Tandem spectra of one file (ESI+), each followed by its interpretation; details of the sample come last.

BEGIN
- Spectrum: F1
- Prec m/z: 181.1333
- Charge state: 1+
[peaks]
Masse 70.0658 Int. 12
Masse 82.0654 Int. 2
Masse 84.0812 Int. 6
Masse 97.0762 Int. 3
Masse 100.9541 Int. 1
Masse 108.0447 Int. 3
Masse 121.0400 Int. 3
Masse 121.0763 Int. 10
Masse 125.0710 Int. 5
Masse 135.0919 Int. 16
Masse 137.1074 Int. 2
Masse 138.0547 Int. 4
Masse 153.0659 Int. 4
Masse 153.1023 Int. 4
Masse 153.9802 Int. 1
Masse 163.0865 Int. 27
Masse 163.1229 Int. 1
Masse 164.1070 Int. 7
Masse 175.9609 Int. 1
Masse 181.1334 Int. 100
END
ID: Ion C10H17N2O+, likely [M+H]+ of C10H16N2O; structure open. Observed at 2.6 min.
Fragment ions: 70.0658 C4H8N+ loss of C6H9NO; 82.0654 C5H8N+ loss of C5H9NO; 84.0812 C5H10N+ loss of C5H7NO; 97.0762 C5H9N2+ loss of C5H8O; 108.0447 C6H6NO+ loss of C4H11N; 121.0763 C7H9N2+ loss of C3H8O; 125.0710 C6H9N2O+ loss of C4H8; 135.0919 C8H11N2+ loss of C2H6O; 137.1074 C8H13N2+ loss of C2H4O; 153.1023 C8H13N2O+ loss of C2H4; 163.1229 C10H15N2+ loss of H2O; 164.1070 C10H14NO+ loss of NH3; 181.1334 precursor

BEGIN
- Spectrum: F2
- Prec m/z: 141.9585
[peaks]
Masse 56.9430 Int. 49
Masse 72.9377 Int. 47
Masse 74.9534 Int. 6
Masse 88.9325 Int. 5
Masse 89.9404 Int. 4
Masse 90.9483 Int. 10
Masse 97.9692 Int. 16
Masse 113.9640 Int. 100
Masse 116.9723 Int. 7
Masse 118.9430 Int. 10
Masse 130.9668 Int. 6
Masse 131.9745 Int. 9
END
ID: Likely inorganic or metal-containing ion. Observed at 2.6 min.

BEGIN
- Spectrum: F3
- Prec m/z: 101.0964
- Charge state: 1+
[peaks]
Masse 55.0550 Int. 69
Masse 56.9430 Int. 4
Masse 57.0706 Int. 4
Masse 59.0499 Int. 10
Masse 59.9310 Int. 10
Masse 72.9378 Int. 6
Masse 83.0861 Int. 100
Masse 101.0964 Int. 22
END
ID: Ion C6H13O+, likely [M+H]+ of C6H12O; structure open. Observed at 2.6 min.
Fragment ions: 55.0550 C4H7+ loss of C2H6O; 59.0499 C3H7O+ loss of C3H6; 83.0861 C6H11+ loss of H2O; 101.0964 precursor

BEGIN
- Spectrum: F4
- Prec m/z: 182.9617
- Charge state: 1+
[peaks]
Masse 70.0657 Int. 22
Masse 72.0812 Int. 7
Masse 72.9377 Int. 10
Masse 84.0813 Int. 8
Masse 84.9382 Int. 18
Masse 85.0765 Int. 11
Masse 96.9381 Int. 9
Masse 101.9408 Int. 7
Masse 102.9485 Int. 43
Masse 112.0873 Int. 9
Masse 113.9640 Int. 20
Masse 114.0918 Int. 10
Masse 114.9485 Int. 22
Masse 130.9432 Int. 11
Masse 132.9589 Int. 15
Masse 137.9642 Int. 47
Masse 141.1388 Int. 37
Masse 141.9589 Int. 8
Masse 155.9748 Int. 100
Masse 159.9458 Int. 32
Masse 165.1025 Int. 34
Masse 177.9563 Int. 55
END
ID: Likely inorganic or metal-containing ion. Observed at 2.6 min.

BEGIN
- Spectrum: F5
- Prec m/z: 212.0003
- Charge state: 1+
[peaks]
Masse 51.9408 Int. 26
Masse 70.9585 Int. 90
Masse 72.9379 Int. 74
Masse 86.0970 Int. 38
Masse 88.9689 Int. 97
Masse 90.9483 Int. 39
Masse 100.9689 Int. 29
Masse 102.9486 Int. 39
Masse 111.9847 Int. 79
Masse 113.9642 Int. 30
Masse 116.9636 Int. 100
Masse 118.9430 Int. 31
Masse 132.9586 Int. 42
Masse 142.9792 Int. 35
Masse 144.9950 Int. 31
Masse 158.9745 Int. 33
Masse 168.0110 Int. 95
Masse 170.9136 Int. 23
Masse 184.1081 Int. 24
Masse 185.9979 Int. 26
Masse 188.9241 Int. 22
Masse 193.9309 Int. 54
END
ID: Likely inorganic or metal-containing ion. Observed at 2.6 min.

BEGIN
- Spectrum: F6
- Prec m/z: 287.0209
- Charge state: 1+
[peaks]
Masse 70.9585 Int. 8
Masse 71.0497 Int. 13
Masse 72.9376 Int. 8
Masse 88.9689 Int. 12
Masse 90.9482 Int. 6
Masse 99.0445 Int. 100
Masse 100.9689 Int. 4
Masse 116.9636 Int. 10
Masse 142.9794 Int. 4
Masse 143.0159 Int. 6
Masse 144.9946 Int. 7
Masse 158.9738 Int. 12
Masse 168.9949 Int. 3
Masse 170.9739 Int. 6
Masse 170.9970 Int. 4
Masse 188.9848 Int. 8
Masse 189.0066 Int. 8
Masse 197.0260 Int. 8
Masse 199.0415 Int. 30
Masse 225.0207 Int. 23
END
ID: Likely iron adduct ion: FeC10H15O6+. Observed at 2.6 min.

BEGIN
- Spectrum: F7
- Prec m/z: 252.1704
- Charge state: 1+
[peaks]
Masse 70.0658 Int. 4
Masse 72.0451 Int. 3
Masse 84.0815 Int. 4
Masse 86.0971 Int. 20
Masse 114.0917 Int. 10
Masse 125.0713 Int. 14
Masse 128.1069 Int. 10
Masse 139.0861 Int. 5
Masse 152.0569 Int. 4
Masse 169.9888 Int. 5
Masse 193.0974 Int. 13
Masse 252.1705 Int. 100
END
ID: Ion formula probably C13H22N3O2+. Observed at 2.6 min.
Fragment ions: 70.0658 C4H8N+ loss of C9H14N2O2; 72.0451 C3H6NO+ loss of C10H16N2O; 84.0815 C5H10N+ loss of C8H12N2O2; 86.0971 C5H12N+ loss of C8H10N2O2; 114.0917 C6H12NO+ loss of C7H10N2O; 125.0713 C6H9N2O+ loss of C7H13NO; 128.1069 C7H14NO+ loss of C6H8N2O; 139.0861 C7H11N2O+ loss of C6H11NO; 193.0974 C10H13N2O2+ loss of C3H9N; 252.1705 precursor

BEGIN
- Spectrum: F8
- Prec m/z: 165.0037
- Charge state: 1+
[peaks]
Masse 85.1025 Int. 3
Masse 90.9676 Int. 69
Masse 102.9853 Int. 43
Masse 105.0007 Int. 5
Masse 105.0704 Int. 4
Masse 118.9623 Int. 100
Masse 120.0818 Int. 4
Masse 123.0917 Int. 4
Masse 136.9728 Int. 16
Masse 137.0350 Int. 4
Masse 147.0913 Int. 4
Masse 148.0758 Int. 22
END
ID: Ion C5H9O2S2+, likely [M+H]+ of C5H8O2S2; structure open. Observed at 2.6 min.
Fragment ions: 90.9676 C2H3S2+ loss of C3H6O2; 102.9853 C3H3O2S+ loss of C2H6S; 105.0007 C3H5O2S+ loss of C2H4S; 118.9623 C3H3OS2+ loss of C2H6O; 136.9728 C3H5O2S2+ loss of C2H4

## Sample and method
Organism or sample type: Caenorhabditis elegans
Mass spectrometer: Q Exactive HF
Preparation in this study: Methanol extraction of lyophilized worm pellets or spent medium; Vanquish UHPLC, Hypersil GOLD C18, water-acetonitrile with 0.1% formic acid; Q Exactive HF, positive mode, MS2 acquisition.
Sample metadata: material: spent medium (exo-metabolome); method: MS2 acquisition: top5; genotype: wild type (N2)
Study: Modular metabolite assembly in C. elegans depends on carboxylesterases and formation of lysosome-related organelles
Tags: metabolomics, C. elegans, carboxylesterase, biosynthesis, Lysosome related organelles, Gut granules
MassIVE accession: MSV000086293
